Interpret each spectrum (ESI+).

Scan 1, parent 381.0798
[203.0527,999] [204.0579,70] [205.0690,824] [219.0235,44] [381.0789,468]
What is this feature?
Likely formula C15H18O10 ([M+Na]+, ion C15H18NaO10+). This scan alone may not settle the call. tR 0.3 min.
Peak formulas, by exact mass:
  381.0789 = precursor
  203.0527 = C6H12NaO6+

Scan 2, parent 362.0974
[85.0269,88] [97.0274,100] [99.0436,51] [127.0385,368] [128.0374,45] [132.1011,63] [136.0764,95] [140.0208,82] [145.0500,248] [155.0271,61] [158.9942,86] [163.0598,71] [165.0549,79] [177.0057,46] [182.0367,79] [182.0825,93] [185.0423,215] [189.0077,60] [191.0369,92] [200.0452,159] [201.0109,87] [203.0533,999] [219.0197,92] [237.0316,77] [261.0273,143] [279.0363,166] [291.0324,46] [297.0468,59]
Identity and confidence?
Fragments with one fitting formula: 127.0385 C6H7O3+, 99.0436 C5H7O2+. tR 0.4 min.

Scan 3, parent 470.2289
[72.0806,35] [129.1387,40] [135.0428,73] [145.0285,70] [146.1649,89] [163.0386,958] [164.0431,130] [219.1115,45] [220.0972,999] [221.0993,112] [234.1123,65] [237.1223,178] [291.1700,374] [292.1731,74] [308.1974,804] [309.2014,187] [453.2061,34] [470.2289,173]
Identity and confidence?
[M+H]+ of C25H31N3O6; a weak lead is NCCCN(CCCCNC(=O)C=Cc1ccc(O)c(O)c1)C(=O)C=Cc1ccc(O)c(O)c1 or something close to it. tR 3.4 min.
Ranked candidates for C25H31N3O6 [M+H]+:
  Di-caffeoyl-spermidine, O=C(C=Cc1ccc(O)c(O)c1)NCCCCNCCCNC(=O)C=Cc1ccc(O)c(O)c1: 30%
  NCCCCN(CCCNC(=O)C=Cc1ccc(O)c(O)c1)C(=O)C=Cc1ccc(O)c(O)c1: 11%
  NCCCN(CCCCNC(=O)C=Cc1ccc(O)c(O)c1)C(=O)C=Cc1ccc(O)c(O)c1: 6%
  something else: 53%
Peak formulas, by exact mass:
  470.2289 = precursor
  291.1700 = C16H23N2O3+
  237.1223 = C12H17N2O3+
  234.1123 = C13H16NO3+
  220.0972 = C12H14NO3+
  219.1115 = C12H15N2O2+
  163.0386 = C9H7O3+
  146.1649 = C7H20N3+
  145.0285 = C9H5O2+

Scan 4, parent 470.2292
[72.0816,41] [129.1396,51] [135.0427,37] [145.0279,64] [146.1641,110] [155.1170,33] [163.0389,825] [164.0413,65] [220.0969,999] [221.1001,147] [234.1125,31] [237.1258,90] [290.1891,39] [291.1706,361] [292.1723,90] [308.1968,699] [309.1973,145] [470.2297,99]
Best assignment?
[M+H]+ of C25H31N3O6; a weak lead is NCCCN(CCCCNC(=O)C=Cc1ccc(O)c(O)c1)C(=O)C=Cc1ccc(O)c(O)c1 or something close to it. tR 3.4 min.
Ranked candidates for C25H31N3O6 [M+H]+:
  Di-caffeoyl-spermidine, O=C(C=Cc1ccc(O)c(O)c1)NCCCCNCCCNC(=O)C=Cc1ccc(O)c(O)c1: 30%
  NCCCCN(CCCNC(=O)C=Cc1ccc(O)c(O)c1)C(=O)C=Cc1ccc(O)c(O)c1: 11%
  NCCCN(CCCCNC(=O)C=Cc1ccc(O)c(O)c1)C(=O)C=Cc1ccc(O)c(O)c1: 6%
  something else: 53%
Peak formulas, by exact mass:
  470.2297 = precursor
  308.1968 = C16H26N3O3+
  291.1706 = C16H23N2O3+
  220.0969 = C12H14NO3+
  163.0389 = C9H7O3+
  146.1641 = C7H20N3+
  145.0279 = C9H5O2+
  72.0816 = C4H10N+

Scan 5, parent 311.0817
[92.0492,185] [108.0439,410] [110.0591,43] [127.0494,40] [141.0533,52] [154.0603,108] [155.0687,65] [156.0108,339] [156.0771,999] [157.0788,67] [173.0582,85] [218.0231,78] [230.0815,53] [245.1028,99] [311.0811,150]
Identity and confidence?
[M+H]+ of C12H14N4O4S, probably Sulfadimethoxine, COc1cc(NS(=O)(=O)c2ccc(N)cc2)nc(OC)n1. Class: Benzene and substituted derivatives. tR 4.4 min.
Ranked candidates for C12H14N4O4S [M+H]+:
  Sulfadimethoxine, COc1cc(NS(=O)(=O)c2ccc(N)cc2)nc(OC)n1: 79%
  sulphamoprine, COc1cc(OC)nc(NS(=O)(=O)c2ccc(N)cc2)n1: 9%
  Sulfadoxine, COc1ncnc(NS(=O)(=O)c2ccc(N)cc2)c1OC: 5%
  something else: 7%
Peak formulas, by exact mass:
  311.0811 = precursor
  245.1028 = C12H13N4O2+
  218.0231 = C6H8N3O4S+ (*S(=O)(=O)Nc1cc(OC)nc(OC)n1)
  156.0771 = C6H10N3O2+ (*Nc1cc(OC)nc(OC)n1)
  156.0108 = C6H6NO2S+ (*S(=O)(=O)c1ccc(N)cc1)
  154.0603 = C6H8N3O2+ (*Nc1cc(OC)nc(OC)n1)
  110.0591 = C6H8NO+
  108.0439 = C6H6NO+
  92.0492 = C6H6N+ (*c1ccc(N)cc1)

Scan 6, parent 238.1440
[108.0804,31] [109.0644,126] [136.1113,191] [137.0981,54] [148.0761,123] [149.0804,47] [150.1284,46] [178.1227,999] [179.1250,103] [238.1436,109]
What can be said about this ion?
Likely formula C13H19NO3 ([M+H]+, ion C13H20NO3+). tR 5.4 min.
Peak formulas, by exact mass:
  238.1436 = precursor
  178.1227 = C11H16NO+
  150.1284 = C10H16N+
  148.0761 = C9H10NO+
  136.1113 = C9H14N+
  109.0644 = C7H9O+

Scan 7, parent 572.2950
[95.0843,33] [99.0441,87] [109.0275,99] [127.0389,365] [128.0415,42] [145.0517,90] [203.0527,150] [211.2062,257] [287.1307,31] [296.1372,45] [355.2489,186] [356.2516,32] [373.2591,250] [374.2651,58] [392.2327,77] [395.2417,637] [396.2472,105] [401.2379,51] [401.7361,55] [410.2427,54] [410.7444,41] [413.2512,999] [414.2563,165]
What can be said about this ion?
Fragments with one fitting formula: 127.0389 C6H7O3+, 99.0441 C5H7O2+. tR 6.6 min.

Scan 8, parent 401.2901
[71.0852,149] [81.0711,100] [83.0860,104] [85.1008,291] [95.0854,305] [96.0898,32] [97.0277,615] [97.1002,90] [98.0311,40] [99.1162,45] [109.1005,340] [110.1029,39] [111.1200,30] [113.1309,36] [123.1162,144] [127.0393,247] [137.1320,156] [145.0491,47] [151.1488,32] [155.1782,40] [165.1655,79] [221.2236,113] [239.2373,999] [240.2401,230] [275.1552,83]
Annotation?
Mass differences fit C6H10O5 to 239.2373. Formula candidates: C22H41O6+ (score 0.81, explains 71%). Top candidate: [M+H]+ of C22H40O6. Assuming C22H41O6+: peaks explained: 239.2373 C16H31O+, 155.1782 C11H23+, 145.0491 C6H9O4+, 137.1320 C10H17+, 127.0393 C6H7O3+, 123.1162 C9H15+, 109.1005 C8H13+, 99.1162 C7H15+, 97.1002 C7H13+, 97.0277 C5H5O2+, 95.0854 C7H11+, 85.1008 C6H13+, 83.0860 C6H11+, 71.0852 C5H11+. tR 6.8 min.

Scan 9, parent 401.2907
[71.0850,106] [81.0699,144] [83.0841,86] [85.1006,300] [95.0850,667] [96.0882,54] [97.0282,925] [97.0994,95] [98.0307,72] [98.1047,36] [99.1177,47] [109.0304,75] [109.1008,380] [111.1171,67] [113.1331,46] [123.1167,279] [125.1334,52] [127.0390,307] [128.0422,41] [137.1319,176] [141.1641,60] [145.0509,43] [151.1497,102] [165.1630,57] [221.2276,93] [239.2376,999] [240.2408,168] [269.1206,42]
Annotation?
Mass differences fit C6H10O5 to 239.2376. Fragments with one fitting formula: 165.1630 C12H21+, 141.1641 C10H21+, 137.1319 C10H17+, 127.0390 C6H7O3+, 123.1167 C9H15+, 111.1171 C8H15+, 109.1008 C8H13+, 97.0282 C5H5O2+, 95.0850 C7H11+, 85.1006 C6H13+, 81.0699 C6H9+, 71.0850 C5H11+. tR 6.9 min.

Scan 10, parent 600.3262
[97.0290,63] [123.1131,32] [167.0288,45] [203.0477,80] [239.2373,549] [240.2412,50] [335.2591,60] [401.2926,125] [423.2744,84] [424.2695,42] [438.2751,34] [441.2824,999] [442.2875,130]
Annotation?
Best ion formula, uncertain: C27H52O12P+. The selected precursor is its M+1 isotope peak. tR 6.9 min.

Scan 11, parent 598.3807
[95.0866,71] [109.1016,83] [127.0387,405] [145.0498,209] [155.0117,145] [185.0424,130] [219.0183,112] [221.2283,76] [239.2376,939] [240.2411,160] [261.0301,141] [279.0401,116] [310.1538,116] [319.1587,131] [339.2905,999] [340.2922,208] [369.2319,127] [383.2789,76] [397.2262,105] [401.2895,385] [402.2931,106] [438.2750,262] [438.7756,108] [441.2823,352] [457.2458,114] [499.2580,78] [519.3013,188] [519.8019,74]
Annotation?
Likely formula C28H52O12 ([M+NH4]+, ion C28H56NO12+). tR 6.9 min.

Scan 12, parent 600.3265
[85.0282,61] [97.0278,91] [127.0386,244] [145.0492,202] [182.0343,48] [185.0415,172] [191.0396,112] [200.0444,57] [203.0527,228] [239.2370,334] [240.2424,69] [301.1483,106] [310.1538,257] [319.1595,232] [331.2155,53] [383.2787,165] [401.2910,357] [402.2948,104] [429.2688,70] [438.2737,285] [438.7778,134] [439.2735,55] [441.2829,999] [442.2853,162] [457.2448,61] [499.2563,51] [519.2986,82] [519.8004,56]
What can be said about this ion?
Mass differences fit C6H10O5 to 438.2737. Fragments with one fitting formula: 127.0386 C6H7O3+, 85.0282 C4H5O2+. tR 7.1 min.

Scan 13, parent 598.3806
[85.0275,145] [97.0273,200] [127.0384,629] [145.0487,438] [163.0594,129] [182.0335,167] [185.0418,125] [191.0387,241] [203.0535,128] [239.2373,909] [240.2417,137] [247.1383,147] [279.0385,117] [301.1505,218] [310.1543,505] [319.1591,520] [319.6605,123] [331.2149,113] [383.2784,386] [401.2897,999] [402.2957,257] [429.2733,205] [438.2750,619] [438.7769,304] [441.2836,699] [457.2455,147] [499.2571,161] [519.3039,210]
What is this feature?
Composition C28H56NO12+; not identified further. tR 7.1 min.

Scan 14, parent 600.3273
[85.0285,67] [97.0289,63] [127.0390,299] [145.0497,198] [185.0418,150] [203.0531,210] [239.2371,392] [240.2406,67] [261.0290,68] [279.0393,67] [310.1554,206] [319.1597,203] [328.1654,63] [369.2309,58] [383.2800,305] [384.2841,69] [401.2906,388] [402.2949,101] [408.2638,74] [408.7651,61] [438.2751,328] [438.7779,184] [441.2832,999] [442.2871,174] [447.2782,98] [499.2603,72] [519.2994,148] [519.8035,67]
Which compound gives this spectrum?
Fragments with one fitting formula: 127.0390 C6H7O3+, 97.0289 C5H5O2+, 85.0285 C4H5O2+. tR 7.1 min.

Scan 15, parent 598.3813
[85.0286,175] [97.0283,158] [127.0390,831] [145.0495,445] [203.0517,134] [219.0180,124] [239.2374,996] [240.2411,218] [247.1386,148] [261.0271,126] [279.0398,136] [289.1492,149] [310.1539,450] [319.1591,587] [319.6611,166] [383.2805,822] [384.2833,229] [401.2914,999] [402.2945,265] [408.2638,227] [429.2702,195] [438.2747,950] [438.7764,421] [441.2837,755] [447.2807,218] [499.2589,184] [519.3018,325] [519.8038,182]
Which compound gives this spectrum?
Composition C28H56NO12+; not identified further. tR 7.1 min.

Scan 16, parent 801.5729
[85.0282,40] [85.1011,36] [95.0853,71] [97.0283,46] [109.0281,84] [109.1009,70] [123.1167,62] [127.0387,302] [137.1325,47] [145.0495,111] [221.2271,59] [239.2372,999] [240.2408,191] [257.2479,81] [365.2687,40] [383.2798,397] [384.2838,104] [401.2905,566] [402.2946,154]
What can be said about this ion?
Best ion formula, uncertain: C44H81O12+. tR 7.1 min.
Peak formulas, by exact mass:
  401.2905 = C22H41O6+
  383.2798 = C22H39O5+
  365.2687 = C22H37O4+
  257.2479 = C16H33O2+
  239.2372 = C16H31O+
  145.0495 = C6H9O4+
  137.1325 = C10H17+
  127.0387 = C6H7O3+
  123.1167 = C9H15+
  109.1009 = C8H13+
  109.0281 = C6H5O2+
  97.0283 = C5H5O2+
  95.0853 = C7H11+

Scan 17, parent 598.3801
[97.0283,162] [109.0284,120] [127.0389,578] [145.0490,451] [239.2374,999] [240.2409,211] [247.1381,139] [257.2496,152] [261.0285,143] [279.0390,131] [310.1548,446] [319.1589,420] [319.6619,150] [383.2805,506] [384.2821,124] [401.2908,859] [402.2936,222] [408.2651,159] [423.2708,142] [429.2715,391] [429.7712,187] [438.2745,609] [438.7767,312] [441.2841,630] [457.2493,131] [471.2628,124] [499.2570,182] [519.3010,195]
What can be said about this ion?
Composition C28H56NO12+; not identified further. tR 7.1 min.

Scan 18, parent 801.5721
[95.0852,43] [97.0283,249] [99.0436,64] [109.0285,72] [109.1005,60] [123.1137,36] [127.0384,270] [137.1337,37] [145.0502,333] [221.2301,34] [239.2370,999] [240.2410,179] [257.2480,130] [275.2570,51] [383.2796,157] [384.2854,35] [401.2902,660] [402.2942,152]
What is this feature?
Best ion formula, uncertain: C44H81O12+. tR 7.2 min.
Peak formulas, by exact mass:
  401.2902 = C22H41O6+
  383.2796 = C22H39O5+
  275.2570 = C16H35O3+
  257.2480 = C16H33O2+
  239.2370 = C16H31O+
  145.0502 = C6H9O4+
  127.0384 = C6H7O3+
  109.1005 = C8H13+
  109.0285 = C6H5O2+
  99.0436 = C5H7O2+
  97.0283 = C5H5O2+
  95.0852 = C7H11+

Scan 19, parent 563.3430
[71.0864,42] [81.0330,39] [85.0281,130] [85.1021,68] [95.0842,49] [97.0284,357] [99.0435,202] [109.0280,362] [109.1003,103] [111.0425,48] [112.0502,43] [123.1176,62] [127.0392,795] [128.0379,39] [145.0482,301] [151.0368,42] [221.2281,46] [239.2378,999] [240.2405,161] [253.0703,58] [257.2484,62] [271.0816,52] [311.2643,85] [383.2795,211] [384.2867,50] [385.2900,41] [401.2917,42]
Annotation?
Best ion formula, uncertain: C28H51O11+. tR 7.2 min.
Peak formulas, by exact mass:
  383.2795 = C22H39O5+
  271.0816 = C12H15O7+
  253.0703 = C12H13O6+
  127.0392 = C6H7O3+
  123.1176 = C9H15+
  109.1003 = C8H13+
  109.0280 = C6H5O2+
  99.0435 = C5H7O2+
  97.0284 = C5H5O2+
  85.0281 = C4H5O2+
  71.0864 = C5H11+

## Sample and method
Source given for the study: food metagenome
Mass spectrometer: maXis
Sample: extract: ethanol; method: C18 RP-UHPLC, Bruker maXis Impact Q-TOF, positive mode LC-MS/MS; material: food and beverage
Dataset: Global Foodomics dataset 3500
Keywords: food
